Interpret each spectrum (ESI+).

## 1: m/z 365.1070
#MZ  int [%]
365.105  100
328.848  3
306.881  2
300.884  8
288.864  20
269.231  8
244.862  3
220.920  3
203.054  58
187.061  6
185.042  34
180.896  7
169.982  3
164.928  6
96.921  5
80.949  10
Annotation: Likely formula C12H22O11 ([M+Na]+, ion C12H22NaO11+). Confidence 0.70. Eluted at 88 s.

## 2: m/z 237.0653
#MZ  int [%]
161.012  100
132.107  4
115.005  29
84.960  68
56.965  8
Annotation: Probably not a sample metabolite as such: calcium adduct ion, CaC7H17O6+. Confidence 0.95. Eluted at 109 s.

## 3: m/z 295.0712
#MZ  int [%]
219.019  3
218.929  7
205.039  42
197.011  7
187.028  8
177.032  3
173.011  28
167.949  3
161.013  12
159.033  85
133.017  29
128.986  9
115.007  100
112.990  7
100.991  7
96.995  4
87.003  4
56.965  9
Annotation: Probably not a sample metabolite as such: calcium adduct ion, CaC9H19O8+. Confidence 0.60. Eluted at 113 s.

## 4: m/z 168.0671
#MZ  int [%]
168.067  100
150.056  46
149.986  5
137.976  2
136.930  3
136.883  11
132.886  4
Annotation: Ion formula probably C8H10NO3+. Confidence 0.65. Eluted at 125 s.
Possible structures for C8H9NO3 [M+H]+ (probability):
  5-oxo-3,6,7,8-tetrahydropyrrolizine-2-carboxylic acid, O=C(O)C1=CC2CCC(=O)N2C1 (0.09)
  Pyridoxal, Cc1ncc(CO)c(C=O)c1O (0.03)
  other (0.88)

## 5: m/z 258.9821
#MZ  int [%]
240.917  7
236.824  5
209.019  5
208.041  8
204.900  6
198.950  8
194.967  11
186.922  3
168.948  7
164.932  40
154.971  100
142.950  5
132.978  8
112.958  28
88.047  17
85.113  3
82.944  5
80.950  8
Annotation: Likely inorganic or metal-containing ion. Confidence 0.80. Eluted at 134 s.

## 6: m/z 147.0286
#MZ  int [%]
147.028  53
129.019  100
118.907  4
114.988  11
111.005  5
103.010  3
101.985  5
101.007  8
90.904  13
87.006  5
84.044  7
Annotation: [M+H]+ of C5H6O5; best candidate, uncertain: Acetonedicarboxylic acid, O=C(O)CC(=O)CC(=O)O. This scan alone may not settle the call. Confidence 0.55. Eluted at 135 s.
Possible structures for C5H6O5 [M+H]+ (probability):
  Acetonedicarboxylic acid, O=C(O)CC(=O)CC(=O)O (0.55)
  other (0.45)

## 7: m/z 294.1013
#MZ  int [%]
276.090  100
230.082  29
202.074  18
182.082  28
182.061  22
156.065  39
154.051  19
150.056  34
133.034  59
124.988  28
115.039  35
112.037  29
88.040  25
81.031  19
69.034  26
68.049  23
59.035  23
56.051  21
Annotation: Ion formula probably C12H13FN5O3+. Confidence 0.52. Eluted at 142 s.

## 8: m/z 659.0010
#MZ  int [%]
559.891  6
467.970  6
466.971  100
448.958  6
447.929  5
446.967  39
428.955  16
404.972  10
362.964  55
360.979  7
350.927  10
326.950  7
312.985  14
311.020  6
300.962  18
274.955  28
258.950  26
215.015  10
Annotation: Likely inorganic or metal-containing ion. Confidence 0.80. Eluted at 143 s.

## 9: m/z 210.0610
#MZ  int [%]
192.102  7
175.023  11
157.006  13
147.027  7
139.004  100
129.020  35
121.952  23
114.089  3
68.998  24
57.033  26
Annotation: [M+NH4]+ of C6H8O7; a weak lead is Citric acid, O=C(O)CC(O)(CC(=O)O)C(=O)O or something close to it. Confidence 0.55. Eluted at 147 s.
Possible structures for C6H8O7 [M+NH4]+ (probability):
  Citric acid, O=C(O)CC(O)(CC(=O)O)C(=O)O (0.33)
  other (0.67)

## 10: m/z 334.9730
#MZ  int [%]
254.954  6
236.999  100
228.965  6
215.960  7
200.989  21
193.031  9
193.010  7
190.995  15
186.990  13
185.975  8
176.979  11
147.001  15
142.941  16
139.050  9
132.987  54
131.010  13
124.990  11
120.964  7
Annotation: Ranked ion formulas (unconfirmed): C14H8ClN2O2S2+ (score 0.14, explains 83%). Eluted at 154 s.

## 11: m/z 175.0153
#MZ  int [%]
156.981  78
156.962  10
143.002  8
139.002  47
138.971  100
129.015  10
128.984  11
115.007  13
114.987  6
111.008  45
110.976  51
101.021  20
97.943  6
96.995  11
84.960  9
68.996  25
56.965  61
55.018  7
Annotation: Unknown. Eluted at 166 s.

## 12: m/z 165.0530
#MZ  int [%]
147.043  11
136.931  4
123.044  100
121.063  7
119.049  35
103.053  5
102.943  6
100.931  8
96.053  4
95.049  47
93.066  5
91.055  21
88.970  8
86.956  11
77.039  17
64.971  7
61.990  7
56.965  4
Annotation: No confident match or formula. Eluted at 169 s.

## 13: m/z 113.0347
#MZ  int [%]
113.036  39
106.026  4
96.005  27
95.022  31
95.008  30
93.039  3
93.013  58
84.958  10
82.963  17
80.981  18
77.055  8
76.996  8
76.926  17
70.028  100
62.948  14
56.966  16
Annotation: Likely formula C4H4N2O2 ([M+H]+, ion C4H5N2O2+). Eluted at 171 s.

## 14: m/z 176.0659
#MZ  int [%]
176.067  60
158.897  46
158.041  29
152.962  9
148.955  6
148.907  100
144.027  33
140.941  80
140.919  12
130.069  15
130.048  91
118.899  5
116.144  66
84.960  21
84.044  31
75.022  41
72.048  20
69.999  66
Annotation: No confident match or formula. Eluted at 176 s.

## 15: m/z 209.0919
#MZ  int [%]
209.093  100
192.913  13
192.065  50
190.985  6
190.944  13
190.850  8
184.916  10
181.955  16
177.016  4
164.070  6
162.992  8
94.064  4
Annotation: Ion formula C10H13N2O3+; adduct and structure open. This scan alone may not settle the call. Eluted at 232 s.

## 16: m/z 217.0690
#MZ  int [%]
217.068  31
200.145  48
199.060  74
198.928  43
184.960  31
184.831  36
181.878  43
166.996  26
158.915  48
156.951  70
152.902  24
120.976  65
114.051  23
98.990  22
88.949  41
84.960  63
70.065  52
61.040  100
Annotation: No annotation. Eluted at 239 s.

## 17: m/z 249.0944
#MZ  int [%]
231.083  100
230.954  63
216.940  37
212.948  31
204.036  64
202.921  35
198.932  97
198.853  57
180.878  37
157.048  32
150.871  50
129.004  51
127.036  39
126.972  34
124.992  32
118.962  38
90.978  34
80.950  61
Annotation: Precursor loses H2O to 231.083, C2H7N to 204.036. Eluted at 255 s.

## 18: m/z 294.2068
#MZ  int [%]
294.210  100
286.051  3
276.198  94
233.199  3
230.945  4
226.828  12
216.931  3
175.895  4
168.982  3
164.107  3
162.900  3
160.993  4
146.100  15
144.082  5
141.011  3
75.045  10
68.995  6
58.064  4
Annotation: Ranked ion formulas (unconfirmed): C17H28NO3+ (score 0.95, explains 44%). Top candidate: [M+H]+ of C17H27NO3. Under C17H28NO3+: fragment formulas: 276.198 C17H26NO2+, 144.082 C10H10N+, 75.045 C3H7O2+. Eluted at 300 s.

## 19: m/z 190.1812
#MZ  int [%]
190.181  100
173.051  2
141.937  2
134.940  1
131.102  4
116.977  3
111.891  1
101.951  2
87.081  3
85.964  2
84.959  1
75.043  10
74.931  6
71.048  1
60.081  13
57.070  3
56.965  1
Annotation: Main product ions: 87.081 C5H11O+, 75.043 C3H7O2+, 60.081 C3H10N+, 57.070 C4H9+. Ion formula probably C10H24NO2+. Confidence 0.81. Eluted at 303 s.

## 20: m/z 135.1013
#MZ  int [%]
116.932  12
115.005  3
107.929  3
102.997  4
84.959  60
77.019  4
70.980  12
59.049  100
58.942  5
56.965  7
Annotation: Ion formula probably C6H15O3+. The call may need more than this one scan. Confidence 0.66. Eluted at 308 s.
Possible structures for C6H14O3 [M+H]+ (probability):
  2-(2-Ethoxyethoxy)ethanol, CCOCCOCCO (0.23)
  other (0.77)

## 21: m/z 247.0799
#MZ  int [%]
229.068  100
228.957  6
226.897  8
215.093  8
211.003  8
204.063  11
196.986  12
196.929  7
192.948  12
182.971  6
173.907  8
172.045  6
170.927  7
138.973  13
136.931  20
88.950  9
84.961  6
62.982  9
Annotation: Ranked ion formulas (unconfirmed): C8H16NaO7+ (score 0.13, explains 20%); C14H15O2S+ (score 0.10, explains 19%). Precursor loses H2O to 229.068. Eluted at 338 s.

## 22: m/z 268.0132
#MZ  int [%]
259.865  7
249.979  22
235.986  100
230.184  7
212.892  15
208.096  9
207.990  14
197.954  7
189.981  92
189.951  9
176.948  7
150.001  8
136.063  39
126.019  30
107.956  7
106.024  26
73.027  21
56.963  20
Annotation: Precursor loses CH4O to 235.986. Eluted at 348 s.

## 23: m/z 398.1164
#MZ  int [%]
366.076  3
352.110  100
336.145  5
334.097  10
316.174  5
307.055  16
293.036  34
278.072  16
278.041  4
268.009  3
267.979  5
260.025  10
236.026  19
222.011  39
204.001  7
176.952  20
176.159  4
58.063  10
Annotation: Ranked ion formulas (unconfirmed): C18H21N3NaO4S+ (score 0.12, explains 80%). Precursor loses CH2O2 to 352.110. Eluted at 354 s.

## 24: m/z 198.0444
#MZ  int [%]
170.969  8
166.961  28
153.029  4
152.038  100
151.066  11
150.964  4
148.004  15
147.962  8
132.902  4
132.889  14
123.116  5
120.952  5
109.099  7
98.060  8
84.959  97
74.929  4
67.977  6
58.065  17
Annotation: Precursor loses CH2O2 to 152.038. Eluted at 374 s.

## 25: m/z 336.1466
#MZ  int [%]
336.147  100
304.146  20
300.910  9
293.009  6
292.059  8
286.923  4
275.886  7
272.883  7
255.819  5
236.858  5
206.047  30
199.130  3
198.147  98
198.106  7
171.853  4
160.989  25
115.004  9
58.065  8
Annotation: [M+Na]+ of C12H27NO6S; best candidate, uncertain: CCCCOCC(O)C[N+](C)(C)CC(O)CS(=O)(=O)[O-]. This ion alone may not settle the call. Confidence 0.68. Eluted at 381 s.

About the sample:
Source: Mus musculus
Instrument: 6545 Q-TOF LC/MS
This injection: health: healthy; latitude and longitude as deposited: 40.00 N, 83.02 W; treatment: no ARDS, untreated; material: bronchoalveolar lavage fluid; extract: chloroform-methanol-water (1:3:1)
Dataset: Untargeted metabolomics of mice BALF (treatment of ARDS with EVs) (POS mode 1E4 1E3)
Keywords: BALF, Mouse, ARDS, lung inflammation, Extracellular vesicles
